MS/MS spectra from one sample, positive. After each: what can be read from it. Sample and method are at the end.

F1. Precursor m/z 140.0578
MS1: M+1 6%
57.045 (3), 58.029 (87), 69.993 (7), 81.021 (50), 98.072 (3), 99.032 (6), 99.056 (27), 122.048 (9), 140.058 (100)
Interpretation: Mass differences fit H2O to 122.048. By mass alone: 99.056 C4H7N2O+. No confident formula. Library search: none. RT 1448 s. Energy setting: 30.

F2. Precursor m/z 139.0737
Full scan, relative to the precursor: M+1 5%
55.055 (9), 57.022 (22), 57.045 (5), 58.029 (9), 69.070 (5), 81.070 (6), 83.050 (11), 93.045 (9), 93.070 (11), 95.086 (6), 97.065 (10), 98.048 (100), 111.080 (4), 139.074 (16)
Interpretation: By mass alone: 97.065 C6H9O+, 95.086 C7H11+, 93.070 C7H9+, 93.045 C5H5N2+, 83.050 C5H7O+, 81.070 C6H9+. No confident formula. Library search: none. RT 1446 s. Energy setting: 30.

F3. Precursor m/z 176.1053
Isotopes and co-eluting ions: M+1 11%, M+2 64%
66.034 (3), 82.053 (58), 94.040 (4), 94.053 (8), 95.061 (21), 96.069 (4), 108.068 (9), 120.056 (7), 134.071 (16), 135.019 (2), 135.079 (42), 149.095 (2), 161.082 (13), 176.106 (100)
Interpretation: By mass alone: 161.082 C8H9N4+, 134.071 C7H8N3+, 120.056 C6H6N3+. No confident formula. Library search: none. RT 1449 s. Energy setting: 30.

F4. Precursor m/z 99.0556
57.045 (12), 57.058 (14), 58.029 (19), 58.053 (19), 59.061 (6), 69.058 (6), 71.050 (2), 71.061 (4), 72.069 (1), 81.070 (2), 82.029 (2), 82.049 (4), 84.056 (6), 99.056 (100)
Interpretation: Mass differences fit C2H2O to 57.045. By mass alone: 82.029 C4H4NO+. No confident formula. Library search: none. The spectrum may be mixed. RT 1447 s. Energy setting: 30.

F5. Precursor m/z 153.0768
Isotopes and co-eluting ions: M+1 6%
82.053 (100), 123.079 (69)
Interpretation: Ion C6H9N4O+, likely [M+H]+ of C6H8N4O; structure open. Confidence 0.83. RT 1449 s. Energy setting: 30.
Chance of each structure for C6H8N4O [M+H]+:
- 8% 2-methyl-5-(nitrosomethyl)pyrimidin-4-amine, Cc1ncc(CN=O)c(N)n1
- 4% N-(2,6-dimethylpyrimidin-4-yl)nitrous amide, Cc1cc(NN=O)nc(C)n1
- 88% none of these

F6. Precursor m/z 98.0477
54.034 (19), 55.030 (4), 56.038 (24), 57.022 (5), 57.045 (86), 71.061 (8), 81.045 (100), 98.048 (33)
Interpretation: By mass alone: 81.045 C4H5N2+. No confident formula. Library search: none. The spectrum may be mixed. RT 1448 s. Energy setting: 30.

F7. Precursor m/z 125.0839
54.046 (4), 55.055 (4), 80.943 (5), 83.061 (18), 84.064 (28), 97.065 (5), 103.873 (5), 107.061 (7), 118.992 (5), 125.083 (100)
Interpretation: By mass alone: 97.065 C6H9O+, 83.061 C4H7N2+, 55.055 C4H7+. No confident formula. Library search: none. The spectrum may be mixed. RT 1447 s. Energy setting: 30.

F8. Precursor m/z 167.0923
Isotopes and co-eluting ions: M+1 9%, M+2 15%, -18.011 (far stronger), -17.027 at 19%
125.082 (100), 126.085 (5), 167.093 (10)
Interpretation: Ion C7H11N4O+, likely [M+H]+ of C7H10N4O; structure open. Class: Organonitrogen compounds. Confidence 0.78. RT 1447 s. Energy setting: 30.
Fragment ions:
- 125.082 C5H9N4+
- 167.093 C7H11N4O+ precursor
Chance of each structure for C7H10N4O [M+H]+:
- 9% CC(=O)Nc1nc(C)nc(C)n1 (in silico)
- 7% CC(=O)Nc1nnc(C)c(C)n1 (in silico)
- 84% none of these

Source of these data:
Organism: Mus musculus
Acquired on: Thermo Q Exactive HF-X Orbitrap
Study design: Liver-specific Pptc7 knockout (AAV8-Cre in Pptc7-flox mice) was compared with control vector mice under fed or 18 h fasting conditions. The study profiles liver metabolites to explore metabolic changes from Pptc7 loss. All knockout samples are fasted and all wild-type samples are fed.
Extract: acetonitrile/methanol/water 4/4/2
Treatment: fed (control)
Method: HILIC positive mode
Genotype: wild type
Material: Liver
Data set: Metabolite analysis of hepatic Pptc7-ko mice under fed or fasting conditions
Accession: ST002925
